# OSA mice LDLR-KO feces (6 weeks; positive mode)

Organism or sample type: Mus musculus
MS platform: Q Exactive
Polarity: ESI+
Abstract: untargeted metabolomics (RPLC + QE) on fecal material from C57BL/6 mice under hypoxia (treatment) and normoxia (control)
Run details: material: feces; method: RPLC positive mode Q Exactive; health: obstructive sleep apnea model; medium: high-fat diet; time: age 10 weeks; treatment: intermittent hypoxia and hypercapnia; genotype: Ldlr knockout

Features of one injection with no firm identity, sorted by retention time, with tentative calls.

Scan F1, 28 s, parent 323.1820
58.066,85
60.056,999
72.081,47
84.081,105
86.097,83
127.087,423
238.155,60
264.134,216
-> Tentative composition C14H23N6O3+.

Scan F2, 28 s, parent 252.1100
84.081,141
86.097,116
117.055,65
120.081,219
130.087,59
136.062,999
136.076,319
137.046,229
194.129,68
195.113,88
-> [M+H]+ of C10H13N5O3; a weak lead is Deoxyadenosine, Nc1ncnc2c1ncn2C1CC(O)C(CO)O1 or something close to it. Class: Purine nucleosides.
Possible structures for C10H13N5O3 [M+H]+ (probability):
  Deoxyadenosine, Nc1ncnc2c1ncn2C1CC(O)C(CO)O1: 36%
  not listed: 64%

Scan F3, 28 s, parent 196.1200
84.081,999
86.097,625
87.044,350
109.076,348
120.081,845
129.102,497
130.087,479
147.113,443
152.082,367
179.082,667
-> Small ions: 120.081 C8H10N+, 109.076 C6H9N2+, 86.097 C5H12N+. Often a marker: 120.081 (phenylalanine immonium), 86.097 (leucine or isoleucine immonium); isomers are possible.

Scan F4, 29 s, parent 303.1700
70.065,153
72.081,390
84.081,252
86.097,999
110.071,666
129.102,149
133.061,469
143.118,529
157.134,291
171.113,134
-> Small ions: 86.097 C5H12N+, 84.081 C5H10N+, 72.081 C4H10N+, 70.065 C4H8N+. Often a marker: 86.097 (leucine or isoleucine immonium), 84.081 (lysine or pipecolate immonium), 70.065 (proline immonium); isomers are possible. Tentative formulas, best first: C17H23N2O3+, score 0.57. If right, neutral C17H22N2O3, [M+H]+.

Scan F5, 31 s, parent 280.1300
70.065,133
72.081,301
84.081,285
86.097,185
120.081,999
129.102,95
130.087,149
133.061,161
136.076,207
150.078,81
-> [M+H]+ of C13H17N3O4; a weak lead is Phe-Asn, NC(=O)CC(NC(=O)C(N)Cc1ccccc1)C(=O)O or something close to it. Class: Carboxylic acids and derivatives.
Possible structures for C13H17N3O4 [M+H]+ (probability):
  Phe-Asn, NC(=O)CC(NC(=O)C(N)Cc1ccccc1)C(=O)O: 57%
  not listed: 43%

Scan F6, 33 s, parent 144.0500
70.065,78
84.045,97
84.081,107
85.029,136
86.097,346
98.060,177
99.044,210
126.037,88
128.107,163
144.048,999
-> Tentative composition C6H10NOS+.

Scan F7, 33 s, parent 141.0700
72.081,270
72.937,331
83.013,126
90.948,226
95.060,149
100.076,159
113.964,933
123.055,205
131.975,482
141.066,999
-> Unknown.

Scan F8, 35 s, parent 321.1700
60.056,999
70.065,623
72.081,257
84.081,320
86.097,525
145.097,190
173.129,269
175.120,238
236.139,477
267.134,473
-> Small ions: 86.097 C5H12N+, 84.081 C5H10N+, 72.081 C4H10N+, 70.065 C4H8N+. Often a marker: 86.097 (leucine or isoleucine immonium), 84.081 (lysine or pipecolate immonium), 70.065 (proline immonium); isomers are possible.

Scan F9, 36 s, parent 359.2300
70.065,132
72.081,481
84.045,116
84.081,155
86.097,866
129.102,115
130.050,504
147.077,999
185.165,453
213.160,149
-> C16H31N4O5+; most likely C16H30N4O5 as [M+H]+. No structure assigned. Class: Polypeptides.
Possible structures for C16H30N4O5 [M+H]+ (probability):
  Val-Leu-Gln, CC(C)CC(NC(=O)C(N)C(C)C)C(=O)NC(CCC(N)=O)C(=O)O: 21%
  Val-Ile-Gln, CCC(C)C(NC(=O)C(N)C(C)C)C(=O)NC(CCC(N)=O)C(=O)O: 12%
  not listed: 67%

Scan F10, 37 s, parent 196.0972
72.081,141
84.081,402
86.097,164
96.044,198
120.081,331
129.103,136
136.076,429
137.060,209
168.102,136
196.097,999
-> Mass differences fit CO to 168.102, C2H4O2 to 136.076. Tentative composition C10H14NO3+.
Possible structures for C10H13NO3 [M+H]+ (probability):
  Tyrosine methyl ester, COC(=O)C(N)Cc1ccc(O)cc1: 45%
  not listed: 55%

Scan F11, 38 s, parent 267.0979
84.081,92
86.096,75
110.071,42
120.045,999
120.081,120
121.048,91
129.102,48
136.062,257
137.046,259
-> Tentatively Aminobenzoyl-glutamate, Nc1ccc(C(=O)NC(CCC(=O)O)C(=O)O)cc1 (C12H14N2O5, [M+H]+). Class: Carboxylic acids and derivatives.
Possible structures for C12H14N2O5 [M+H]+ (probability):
  Aminobenzoyl-glutamate, Nc1ccc(C(=O)NC(CCC(=O)O)C(=O)O)cc1: 70%
  not listed: 30%

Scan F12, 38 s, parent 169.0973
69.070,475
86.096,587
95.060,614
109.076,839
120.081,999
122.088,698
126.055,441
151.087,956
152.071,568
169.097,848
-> Mass differences fit NH3 to 152.071, H2O to 151.087, C2H4O2 to 109.076. C8H13N2O2+; most likely C8H12N2O2 as [M+H]+. No structure assigned.
Possible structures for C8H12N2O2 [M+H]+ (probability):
  4-(3-methylimidazol-4-yl)butanoic acid, Cn1cncc1CCCC(=O)O: 18%
  not listed: 82%

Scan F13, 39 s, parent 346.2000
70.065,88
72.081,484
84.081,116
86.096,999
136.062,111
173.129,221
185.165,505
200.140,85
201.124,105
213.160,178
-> C15H28N3O6+; most likely C15H27N3O6 as [M+H]+. No structure assigned. Class: Polypeptides.
Possible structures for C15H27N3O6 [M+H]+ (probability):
  Val-Leu-Asp, CC(C)CC(NC(=O)C(N)C(C)C)C(=O)NC(CC(=O)O)C(=O)O: 11%
  Val-Ile-Asp, CCC(C)C(NC(=O)C(N)C(C)C)C(=O)NC(CC(=O)O)C(=O)O: 5%
  Leu-Val-Asp, CC(C)CC(N)C(=O)NC(C(=O)NC(CC(=O)O)C(=O)O)C(C)C: 3%
  not listed: 81%

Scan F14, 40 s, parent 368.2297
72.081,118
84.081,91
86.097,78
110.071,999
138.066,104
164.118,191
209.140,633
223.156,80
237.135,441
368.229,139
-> C17H30N5O4+; most likely C17H29N5O4 as [M+H]+. No structure assigned.
Possible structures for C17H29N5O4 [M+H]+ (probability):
  CCC(C)C(NC(=O)C(NC(=O)C(N)Cc1cnc[nH]1)C(C)C)C(=O)O: 17%
  CC(C)CC(NC(=O)C(NC(=O)C(N)Cc1cnc[nH]1)C(C)C)C(=O)O: 6%
  not listed: 77%

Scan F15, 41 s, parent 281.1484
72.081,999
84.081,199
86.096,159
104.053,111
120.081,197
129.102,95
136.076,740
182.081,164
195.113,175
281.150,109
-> [M+H]+ of C14H20N2O4; probably Val-Tyr, CC(C)C(N)C(=O)NC(Cc1ccc(O)cc1)C(=O)O or a near isomer. Class: Carboxylic acids and derivatives.
Possible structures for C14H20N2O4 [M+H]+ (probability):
  Val-Tyr, CC(C)C(N)C(=O)NC(Cc1ccc(O)cc1)C(=O)O: 71%
  not listed: 29%
